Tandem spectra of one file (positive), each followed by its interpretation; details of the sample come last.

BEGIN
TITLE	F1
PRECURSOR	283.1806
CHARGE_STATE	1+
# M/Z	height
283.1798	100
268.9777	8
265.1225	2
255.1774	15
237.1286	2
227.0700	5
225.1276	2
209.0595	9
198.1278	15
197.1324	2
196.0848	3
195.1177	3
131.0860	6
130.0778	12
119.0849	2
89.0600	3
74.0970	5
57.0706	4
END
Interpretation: Ion formula C18H23N2O+; adduct and structure open. tR 8.6 min.
Fragment ions: 283.1798 C18H23N2O+ (precursor); 237.1286 C17H17O+ (loss of CH6N2); 225.1276 C16H17O+ (loss of C2H6N2); 198.1278 C14H16N+ (loss of C4H7NO); 197.1324 C15H17+ (loss of C3H6N2O); 195.1177 C15H15+ (loss of C3H8N2O); 131.0860 C10H11+; 130.0778 C10H10+•; 119.0849 C9H11+; 74.0970 C4H12N+; 57.0706 C4H9+

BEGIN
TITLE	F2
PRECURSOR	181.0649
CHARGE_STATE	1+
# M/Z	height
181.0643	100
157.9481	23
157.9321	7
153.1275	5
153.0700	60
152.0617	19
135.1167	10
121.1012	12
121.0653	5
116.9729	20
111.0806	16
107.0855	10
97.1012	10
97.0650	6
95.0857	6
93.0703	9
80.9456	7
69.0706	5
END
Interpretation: Ion formula C13H9O+; adduct and structure open. tR 8.8 min.

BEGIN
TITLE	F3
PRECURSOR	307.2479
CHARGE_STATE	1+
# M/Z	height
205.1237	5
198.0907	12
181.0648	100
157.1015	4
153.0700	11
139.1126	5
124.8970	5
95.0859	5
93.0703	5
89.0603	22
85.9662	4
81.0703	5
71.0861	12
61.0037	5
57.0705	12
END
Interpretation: Ion formula C16H35O5+; adduct and structure open. A better scan would help confirm this. Much of the strong signal is not assigned to this ion. tR 9.0 min.

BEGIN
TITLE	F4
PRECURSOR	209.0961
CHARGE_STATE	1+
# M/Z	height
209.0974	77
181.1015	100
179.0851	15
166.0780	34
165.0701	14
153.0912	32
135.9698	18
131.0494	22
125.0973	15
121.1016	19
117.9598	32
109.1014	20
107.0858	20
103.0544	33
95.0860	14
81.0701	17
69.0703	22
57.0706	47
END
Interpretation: Ion formula C15H13O+; adduct and structure open. tR 9.0 min.

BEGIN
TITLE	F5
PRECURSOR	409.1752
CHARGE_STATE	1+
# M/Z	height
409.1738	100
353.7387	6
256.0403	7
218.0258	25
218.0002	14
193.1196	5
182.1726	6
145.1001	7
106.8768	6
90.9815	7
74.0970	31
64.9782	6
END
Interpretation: Best ion formula, uncertain: C21H26N2NaO5+. This ion alone may not settle the call. tR 9.1 min.

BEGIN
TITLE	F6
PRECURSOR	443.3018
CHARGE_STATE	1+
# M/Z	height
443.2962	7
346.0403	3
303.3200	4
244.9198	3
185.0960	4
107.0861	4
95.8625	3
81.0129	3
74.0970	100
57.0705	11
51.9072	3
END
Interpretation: Fragments with one fitting formula: 74.0970 C4H12N+, 57.0705 C4H9+. Tentative formulas, best first: C25H39N4O3+ 0.35. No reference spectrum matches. tR 9.1 min.

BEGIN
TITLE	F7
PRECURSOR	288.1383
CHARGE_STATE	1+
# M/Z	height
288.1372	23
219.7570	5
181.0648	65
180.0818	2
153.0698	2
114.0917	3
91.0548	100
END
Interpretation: Best ion formula, uncertain: C20H18NO+. tR 9.1 min.
Fragment ions: 288.1372 C20H18NO+ (precursor); 181.0648 C13H9O+; 91.0548 C7H7+

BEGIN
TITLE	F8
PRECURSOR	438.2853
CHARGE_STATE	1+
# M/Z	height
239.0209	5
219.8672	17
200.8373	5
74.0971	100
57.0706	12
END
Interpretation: Best ion formula, uncertain: C24H40NO6+. tR 9.2 min.
Fragment ions: 74.0971 C4H12N+; 57.0706 C4H9+

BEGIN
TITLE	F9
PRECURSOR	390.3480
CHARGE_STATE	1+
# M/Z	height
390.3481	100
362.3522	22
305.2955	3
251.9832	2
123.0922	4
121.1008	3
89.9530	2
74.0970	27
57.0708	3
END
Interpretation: Best ion formula, uncertain: C24H44N3O+. tR 9.3 min.
Fragment ions: 390.3481 C24H44N3O+ (precursor); 305.2955 C20H37N2+ (loss of C4H7NO); 123.0922 C7H11N2+; 121.1008 C9H13+; 74.0970 C4H12N+; 57.0708 C4H9+

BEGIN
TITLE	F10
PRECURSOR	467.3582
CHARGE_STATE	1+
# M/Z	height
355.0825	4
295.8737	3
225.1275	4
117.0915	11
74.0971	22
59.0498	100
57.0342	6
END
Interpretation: Fragments with one fitting formula: 117.0915 C6H13O2+, 74.0971 C4H12N+, 59.0498 C3H7O+, 57.0342 C3H5O+. No formula scored well. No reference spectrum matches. tR 9.3 min.

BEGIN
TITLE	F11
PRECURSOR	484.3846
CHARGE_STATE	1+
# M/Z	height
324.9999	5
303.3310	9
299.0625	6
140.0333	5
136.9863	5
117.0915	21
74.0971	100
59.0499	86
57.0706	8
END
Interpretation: Fragments with one fitting formula: 117.0915 C6H13O2+, 74.0971 C4H12N+, 57.0706 C4H9+. No formula scored well. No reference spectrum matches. tR 9.3 min.

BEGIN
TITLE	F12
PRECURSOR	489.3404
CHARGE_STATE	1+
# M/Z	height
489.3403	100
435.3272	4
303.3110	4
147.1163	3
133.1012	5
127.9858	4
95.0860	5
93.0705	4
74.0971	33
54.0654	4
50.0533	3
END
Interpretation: Fragments with one fitting formula: 133.1012 C10H13+, 95.0860 C7H11+, 93.0705 C7H9+, 74.0971 C4H12N+. No formula scored well. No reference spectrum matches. tR 9.3 min.

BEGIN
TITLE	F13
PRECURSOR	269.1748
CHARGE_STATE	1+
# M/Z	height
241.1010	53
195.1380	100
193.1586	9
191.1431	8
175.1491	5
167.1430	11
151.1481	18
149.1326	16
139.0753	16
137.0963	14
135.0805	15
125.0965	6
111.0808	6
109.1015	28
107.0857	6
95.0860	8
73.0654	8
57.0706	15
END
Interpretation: Ion C15H25O4+, likely [M+H]+ of C15H24O4; structure open. tR 9.4 min.
Fragment ions: 195.1380 C12H19O2+ (loss of C3H6O2); 193.1586 C13H21O+ (loss of C2H4O3); 191.1431 C13H19O+ (loss of C2H6O3); 175.1491 C13H19+ (loss of C2H6O4); 167.1430 C11H19O+; 151.1481 C11H19+; 149.1326 C11H17+; 139.0753 C8H11O2+; 137.0963 C9H13O+; 135.0805 C9H11O+; 125.0965 C8H13O+; 111.0808 C7H11O+; 109.1015 C8H13+; 107.0857 C8H11+; 95.0860 C7H11+; 73.0654 C4H9O+; 57.0706 C4H9+

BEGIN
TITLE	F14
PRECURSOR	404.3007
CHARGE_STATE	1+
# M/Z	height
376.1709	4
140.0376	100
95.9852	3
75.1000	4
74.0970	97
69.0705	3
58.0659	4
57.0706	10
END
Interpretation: Best ion formula, uncertain: C21H42NO6+. tR 9.4 min.
Fragment ions: 74.0970 C4H12N+; 57.0706 C4H9+

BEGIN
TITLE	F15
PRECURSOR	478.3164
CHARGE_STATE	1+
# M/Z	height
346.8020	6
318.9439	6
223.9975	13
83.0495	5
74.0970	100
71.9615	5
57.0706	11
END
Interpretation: Best ion formula, uncertain: C27H44NO6+. tR 9.5 min.
Fragment ions: 83.0495 C5H7O+; 74.0970 C4H12N+; 57.0706 C4H9+
Chance of each structure for C27H40O6 [M+NH4]+: 0.10 Hyperielliptone hb, CCC(C)C(=O)C1=C(O)C2(CC3C(CCC3(C)O)C(C)(O)C2)C(=O)C(C)(CC=C(C)C)C1=O; 0.90 something else

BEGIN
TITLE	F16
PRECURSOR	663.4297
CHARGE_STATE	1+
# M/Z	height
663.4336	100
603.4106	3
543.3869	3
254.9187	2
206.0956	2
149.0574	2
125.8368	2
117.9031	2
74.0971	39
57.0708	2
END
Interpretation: Best ion formula, uncertain: C32H64NaO12+. This ion alone may not settle the call. tR 9.6 min.

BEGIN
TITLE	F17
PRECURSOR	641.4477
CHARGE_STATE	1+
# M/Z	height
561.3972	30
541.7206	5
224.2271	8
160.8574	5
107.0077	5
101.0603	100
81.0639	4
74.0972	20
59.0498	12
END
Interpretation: Best ion formula, uncertain: C32H65O12+. This ion alone may not settle the call. tR 9.6 min.
Fragment ions: 101.0603 C5H9O2+; 59.0498 C3H7O+

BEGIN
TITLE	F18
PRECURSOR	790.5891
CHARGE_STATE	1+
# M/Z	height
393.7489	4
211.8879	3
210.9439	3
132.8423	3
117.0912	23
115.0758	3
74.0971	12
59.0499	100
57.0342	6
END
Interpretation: Likely CC(O)COC(C)COC(C)COC(C)COC(C)COC(C)COC(C)COC(C)COC(C)COC(C)COC(C)COC(C)COC(C)CO (C39H80O14, [M+NH4]+). Likely class: Organooxygen compounds. tR 9.7 min.
Fragment ions: 117.0912 C6H13O2+; 59.0499 C3H7O+; 57.0342 C3H5O+
Chance of each structure for C39H80O14 [M+NH4]+: 0.75 CC(O)COC(C)COC(C)COC(C)COC(C)COC(C)COC(C)COC(C)COC(C)COC(C)COC(C)COC(C)COC(C)CO; 0.25 something else

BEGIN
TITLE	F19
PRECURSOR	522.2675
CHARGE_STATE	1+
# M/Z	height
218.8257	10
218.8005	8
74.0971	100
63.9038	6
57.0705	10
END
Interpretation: Fragments with one fitting formula: 74.0971 C4H12N+, 57.0705 C4H9+. Tentative formulas, best first: C25H41NNaO9+ 0.29. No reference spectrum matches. tR 9.7 min.

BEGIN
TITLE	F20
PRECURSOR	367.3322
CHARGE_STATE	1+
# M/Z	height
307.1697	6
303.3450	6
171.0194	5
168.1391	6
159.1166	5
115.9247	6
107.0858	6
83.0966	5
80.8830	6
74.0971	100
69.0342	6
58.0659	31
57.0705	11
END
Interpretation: Best ion formula, uncertain: C22H43N2O2+. tR 9.8 min.
Fragment ions: 168.1391 C10H18NO+; 159.1166 C12H15+; 107.0858 C8H11+; 74.0971 C4H12N+; 69.0342 C4H5O+; 58.0659 C3H8N+; 57.0705 C4H9+

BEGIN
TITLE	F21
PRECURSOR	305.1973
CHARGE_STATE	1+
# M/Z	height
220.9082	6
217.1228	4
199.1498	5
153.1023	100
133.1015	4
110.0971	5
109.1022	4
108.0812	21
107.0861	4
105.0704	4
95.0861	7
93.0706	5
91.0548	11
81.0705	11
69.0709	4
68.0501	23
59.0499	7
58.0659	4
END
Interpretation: Best ion formula, uncertain: C16H25N4O2+. tR 9.9 min.
Fragment ions: 153.1023 C8H13N2O+; 133.1015 C10H13+; 110.0971 C7H12N+; 108.0812 C7H10N+; 105.0704 C8H9+; 95.0861 C7H11+; 93.0706 C7H9+; 91.0548 C7H7+; 81.0705 C6H9+; 68.0501 C4H6N+; 59.0499 C3H7O+

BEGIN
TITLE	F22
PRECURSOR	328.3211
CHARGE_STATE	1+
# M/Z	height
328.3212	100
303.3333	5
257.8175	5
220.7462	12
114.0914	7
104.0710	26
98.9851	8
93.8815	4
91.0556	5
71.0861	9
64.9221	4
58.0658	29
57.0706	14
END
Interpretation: [M+H]+ of C20H41NO2; probably carboxymethyl-hexadecyl-dimethylazanium, CCCCCCCCCCCCCCCC[N+](C)(C)CC(=O)[O-] or a near isomer. tR 9.9 min.
Fragment ions: 328.3212 C20H42NO2+ (precursor); 114.0914 C6H12NO+; 104.0710 C4H10NO2+; 71.0861 C5H11+; 58.0658 C3H8N+; 57.0706 C4H9+
Chance of each structure for C20H41NO2 [M+H]+: 0.77 carboxymethyl-hexadecyl-dimethylazanium, CCCCCCCCCCCCCCCC[N+](C)(C)CC(=O)[O-]; 0.23 something else

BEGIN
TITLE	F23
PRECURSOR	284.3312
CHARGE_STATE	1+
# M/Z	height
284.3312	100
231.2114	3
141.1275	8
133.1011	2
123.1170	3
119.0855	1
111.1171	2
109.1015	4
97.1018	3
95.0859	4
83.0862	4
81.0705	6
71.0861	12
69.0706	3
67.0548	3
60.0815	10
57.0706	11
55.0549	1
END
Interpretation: Best ion formula, uncertain: C19H42N+. This spectrum alone may not be enough to confirm it. tR 9.9 min.
Fragment ions: 284.3312 C19H42N+ (precursor); 111.1171 C8H15+; 97.1018 C7H13+; 83.0862 C6H11+; 71.0861 C5H11+; 69.0706 C5H9+; 57.0706 C4H9+; 55.0549 C4H7+

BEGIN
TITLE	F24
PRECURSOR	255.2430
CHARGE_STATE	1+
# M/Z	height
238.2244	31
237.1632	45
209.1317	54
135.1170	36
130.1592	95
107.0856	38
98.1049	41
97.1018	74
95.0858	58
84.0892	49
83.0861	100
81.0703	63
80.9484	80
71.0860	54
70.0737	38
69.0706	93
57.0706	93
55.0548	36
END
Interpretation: Fragments with one fitting formula: 130.1592 C8H20N+, 97.1018 C7H13+, 95.0858 C7H11+, 83.0861 C6H11+, 81.0703 C6H9+, 71.0860 C5H11+, 69.0706 C5H9+, 55.0548 C4H7+. Tentative formulas, best first: C15H31N2O+ 0.40. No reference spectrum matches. tR 10.0 min.

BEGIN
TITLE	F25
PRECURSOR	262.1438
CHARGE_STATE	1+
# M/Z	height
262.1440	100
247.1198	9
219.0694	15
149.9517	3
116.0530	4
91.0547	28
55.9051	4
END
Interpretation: Best ion formula, uncertain: C15H20NO3+. tR 10.1 min.

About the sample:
Source given for the study: environmental samples
Instrument: Q Exactive HF
Study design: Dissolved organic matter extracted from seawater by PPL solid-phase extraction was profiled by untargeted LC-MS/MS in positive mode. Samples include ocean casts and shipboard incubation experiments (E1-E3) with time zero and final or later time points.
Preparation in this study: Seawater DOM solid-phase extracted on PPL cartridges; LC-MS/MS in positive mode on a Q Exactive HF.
Material: seawater dissolved organic matter
Setting: ocean cast 12
Extract: PPL solid-phase extraction
Method: LC-MS/MS positive mode, Q Exactive HF
Project: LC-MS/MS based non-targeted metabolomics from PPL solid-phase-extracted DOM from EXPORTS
